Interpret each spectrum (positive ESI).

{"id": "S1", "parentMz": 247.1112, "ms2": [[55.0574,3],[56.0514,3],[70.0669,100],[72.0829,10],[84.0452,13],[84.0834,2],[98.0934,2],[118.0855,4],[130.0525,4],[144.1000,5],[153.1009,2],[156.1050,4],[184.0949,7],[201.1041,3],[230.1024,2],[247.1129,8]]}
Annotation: Ion formula probably C10H19N2O3S+. The call may need more than this one scan. Much of the strong signal is not assigned to this ion. Observed at 109 s.

{"id": "S2", "parentMz": 318.1662, "ms2": [[55.0545,3],[56.0518,2],[69.0722,7],[70.0665,5],[72.0817,18,"C4H10N+"],[84.0470,5],[86.0975,100,"C5H12N+"],[102.0575,4],[110.0732,2],[130.0461,6],[143.1194,4],[148.0594,7],[148.0695,2],[156.0991,3],[156.1380,4],[157.1316,33],[159.0800,7,"C11H11O+ loss of C2H13N3O5"],[170.0397,4],[171.1134,2],[185.1345,7],[185.1608,20],[187.1045,10],[205.0800,11],[205.1104,7],[205.1227,4],[213.1582,9],[230.1315,2],[283.0613,3],[300.1956,3]]}
Annotation: Ion formula probably C13H24N3O6+. This scan alone may not settle the call. Observed at 105 s.

{"id": "S3", "parentMz": 202.1432, "ms2": [[55.0565,8],[56.0547,4],[67.0557,8],[69.0715,14],[70.0668,62],[73.0665,3],[82.0621,3],[84.0828,14],[85.0893,17],[86.0952,2],[86.1021,5],[87.0605,2],[87.0696,4],[88.0760,11,"C4H10NO+ loss of C6H10O2"],[93.0665,2],[96.0816,6,"C6H10N+ loss of C4H10O3"],[97.1053,2],[98.0966,2],[100.0765,3],[103.0524,3],[108.0803,3],[128.0670,3],[128.1453,6],[136.1108,11],[138.1261,21],[156.1385,100,"C9H18NO+ loss of CH2O2"]]}
Annotation: C10H20NO3+; most likely C10H19NO3 as [M+H]+. No structure assigned. This scan alone may not settle the call. Observed at 111 s.

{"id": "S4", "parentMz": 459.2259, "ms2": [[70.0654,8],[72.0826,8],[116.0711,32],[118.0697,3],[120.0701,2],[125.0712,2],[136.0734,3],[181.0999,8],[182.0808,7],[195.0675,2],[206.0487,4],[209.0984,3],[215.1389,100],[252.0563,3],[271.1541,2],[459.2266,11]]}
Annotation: Low-mass fragments fit 116.0711 C5H10NO2+, 70.0654 C4H8N+. No formula scored well. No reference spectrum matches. Observed at 107 s.

{"id": "S5", "parentMz": 265.1183, "ms2": [[67.0517,5],[70.0674,10],[77.0411,20],[81.0456,6,"C4H5N2+ loss of C9H12O4"],[84.0855,6],[85.0403,16,"C3H5N2O+ loss of C10H12O3"],[91.0556,22],[98.9743,9],[105.0660,6,"C3H9N2O2+ loss of C10H8O2"],[107.0487,100,"C7H7O+ loss of C6H10N2O3"],[113.0375,9],[113.0712,28,"C5H9N2O+ loss of C8H8O3"],[114.0385,10],[116.0540,12],[119.0514,22],[124.0873,5],[129.0507,9],[130.0683,5],[131.0096,9,"C3H3N2O4+ loss of C10H14"],[136.0767,55,"C8H10NO+ loss of C5H7NO3"],[137.0482,5],[141.0649,19],[144.0423,31],[149.0222,8],[159.0716,10],[159.0787,8],[162.0598,22],[162.0874,9],[171.0586,21],[174.0878,24],[192.1024,13,"C11H14NO2+ loss of C2H3NO2"],[201.0760,18],[219.0789,14],[237.1277,7],[247.1123,12],[265.1190,19,"C13H17N2O4+ (precursor)"]]}
Annotation: C13H17N2O4+; most likely C13H16N2O4 as [M+H]+. No structure assigned. Likely class: Carboxylic acids and derivatives. Observed at 111 s.
Chance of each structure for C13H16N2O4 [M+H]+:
CC(O)C1NC(=O)C(Cc2ccc(O)cc2)NC1=O 0.44
3-ethoxy-6-[(4-hydroxyphenyl)methyl]piperazine-2,5-dione, CCOC1NC(=O)C(Cc2ccc(O)cc2)NC1=O 0.11
other 0.45

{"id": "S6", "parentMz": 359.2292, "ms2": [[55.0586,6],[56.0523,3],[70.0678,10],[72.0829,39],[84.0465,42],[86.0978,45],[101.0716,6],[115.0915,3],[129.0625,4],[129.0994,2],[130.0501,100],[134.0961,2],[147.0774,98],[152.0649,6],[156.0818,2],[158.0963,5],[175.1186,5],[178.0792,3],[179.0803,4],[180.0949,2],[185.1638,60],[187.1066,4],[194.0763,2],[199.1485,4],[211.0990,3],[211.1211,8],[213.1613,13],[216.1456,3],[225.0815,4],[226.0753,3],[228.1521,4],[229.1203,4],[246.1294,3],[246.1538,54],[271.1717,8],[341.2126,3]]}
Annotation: Ion formula probably C16H31N4O5+. This scan alone may not settle the call. Observed at 107 s.

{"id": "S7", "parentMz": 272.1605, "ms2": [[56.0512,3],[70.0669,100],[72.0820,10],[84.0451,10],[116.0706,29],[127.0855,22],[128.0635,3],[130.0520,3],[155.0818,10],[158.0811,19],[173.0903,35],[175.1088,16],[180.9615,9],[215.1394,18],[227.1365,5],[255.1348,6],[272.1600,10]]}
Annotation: Ion formula probably C12H22N3O4+. This ion alone may not settle the call. Much of the strong signal is not assigned to this ion. Observed at 110 s.

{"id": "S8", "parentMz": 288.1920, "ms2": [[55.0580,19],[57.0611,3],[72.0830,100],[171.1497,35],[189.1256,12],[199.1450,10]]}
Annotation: Ion formula C13H26N3O4+; adduct and structure open. This scan alone may not settle the call. Much of the strong signal is not assigned to this ion. Observed at 108 s.

{"id": "S9", "parentMz": 334.1965, "ms2": [[56.0535,5],[60.0476,3],[69.0720,6],[72.0827,2],[74.0627,12],[84.0467,3],[86.0986,33],[88.0236,5],[101.0707,8,"C4H9N2O+"],[120.0668,2],[122.0913,2],[124.1154,4],[126.0928,5],[126.1247,2],[127.0382,9],[130.0457,3],[134.0279,2],[142.1217,17],[143.1209,11],[156.0463,2],[169.1304,2],[173.1276,22],[185.0946,12,"C11H11N3+•"],[187.1448,100,"C9H19N2O2+ loss of C5H9NO4"],[201.1249,9],[202.0746,3],[203.1023,4,"C8H15N2O4+ loss of C6H13NO2"],[215.1395,14,"C10H19N2O3+ loss of C4H9NO3"],[221.1145,9,"C8H17N2O5+ loss of C6H11NO"],[231.0907,2],[273.1518,2]]}
Annotation: C14H28N3O6+; most likely C14H27N3O6 as [M+H]+. No structure assigned. This scan alone may not settle the call. Observed at 108 s.

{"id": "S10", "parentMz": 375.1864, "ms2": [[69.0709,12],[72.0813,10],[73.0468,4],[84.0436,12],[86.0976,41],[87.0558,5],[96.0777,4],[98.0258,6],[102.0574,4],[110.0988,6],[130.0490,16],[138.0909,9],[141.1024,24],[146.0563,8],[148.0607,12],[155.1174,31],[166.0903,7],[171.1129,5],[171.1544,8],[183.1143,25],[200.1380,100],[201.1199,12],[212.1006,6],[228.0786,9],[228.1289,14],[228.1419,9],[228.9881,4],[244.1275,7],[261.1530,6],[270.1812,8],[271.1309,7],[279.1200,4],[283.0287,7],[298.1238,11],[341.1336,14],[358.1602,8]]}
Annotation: Low-mass fragments fit 87.0558 C3H7N2O+, 84.0436 C4H6NO+, 72.0813 C4H10N+. No formula scored well. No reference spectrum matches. Observed at 107 s.

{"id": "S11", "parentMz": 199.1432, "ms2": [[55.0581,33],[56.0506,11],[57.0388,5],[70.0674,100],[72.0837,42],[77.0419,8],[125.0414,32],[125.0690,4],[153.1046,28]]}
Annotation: Ion formula probably C10H19N2O2+. This scan alone may not settle the call. Much of the strong signal is not assigned to this ion. Observed at 109 s.

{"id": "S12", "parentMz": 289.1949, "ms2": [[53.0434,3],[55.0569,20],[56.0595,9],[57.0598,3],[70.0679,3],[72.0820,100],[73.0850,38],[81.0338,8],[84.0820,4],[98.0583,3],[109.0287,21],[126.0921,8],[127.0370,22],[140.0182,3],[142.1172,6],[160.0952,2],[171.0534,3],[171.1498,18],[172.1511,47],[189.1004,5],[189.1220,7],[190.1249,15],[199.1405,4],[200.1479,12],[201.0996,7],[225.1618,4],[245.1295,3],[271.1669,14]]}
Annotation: Low-mass fragments fit 171.1498 C9H19N2O+, 126.0921 C7H12NO+, 81.0338 C5H5O+. No formula scored well. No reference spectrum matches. Observed at 107 s.

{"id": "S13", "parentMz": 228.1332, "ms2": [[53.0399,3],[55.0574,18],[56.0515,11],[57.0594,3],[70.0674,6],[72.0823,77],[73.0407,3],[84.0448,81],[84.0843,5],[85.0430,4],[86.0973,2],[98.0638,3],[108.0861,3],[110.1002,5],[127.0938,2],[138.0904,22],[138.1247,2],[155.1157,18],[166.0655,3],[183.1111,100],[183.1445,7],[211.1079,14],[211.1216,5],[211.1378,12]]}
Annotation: Ion formula C10H18N3O3+; adduct and structure open. This scan alone may not settle the call. Observed at 111 s.

{"id": "S14", "parentMz": 279.1340, "ms2": [[65.0410,5],[70.0669,87],[80.0277,2],[93.0334,5,"C6H5O+ loss of C8H14N2O3"],[121.0280,12,"C7H5O2+ loss of C7H14N2O2"],[136.0745,3],[149.0237,100,"C8H5O3+ loss of C6H14N2O"],[201.0457,10],[279.1314,8,"C14H19N2O4+ (precursor)"]]}
Annotation: Ion formula probably C14H19N2O4+. Observed at 108 s.

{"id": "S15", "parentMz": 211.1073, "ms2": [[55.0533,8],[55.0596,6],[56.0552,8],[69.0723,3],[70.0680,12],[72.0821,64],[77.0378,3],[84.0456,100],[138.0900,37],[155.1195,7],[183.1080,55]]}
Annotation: Ion formula C10H15N2O3+; adduct and structure open. This ion alone may not settle the call. Observed at 111 s.

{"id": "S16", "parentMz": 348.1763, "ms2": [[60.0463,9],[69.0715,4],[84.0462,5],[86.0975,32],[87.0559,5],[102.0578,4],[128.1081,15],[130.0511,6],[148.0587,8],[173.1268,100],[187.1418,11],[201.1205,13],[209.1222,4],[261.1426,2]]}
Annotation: Low-mass fragments fit 87.0559 C3H7N2O+, 86.0975 C5H12N+. Possible markers: 86.0975 (leucine or isoleucine immonium). No formula scored well. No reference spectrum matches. Observed at 107 s.

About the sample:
Source given for the study: vinegar
Acquired on: Agilent 5977B,  TripleTOF5600
Material: commercial vinegar
Project: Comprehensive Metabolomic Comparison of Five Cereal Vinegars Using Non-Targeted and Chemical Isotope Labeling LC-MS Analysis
Keywords: GC-MS, LC-MS
Accession: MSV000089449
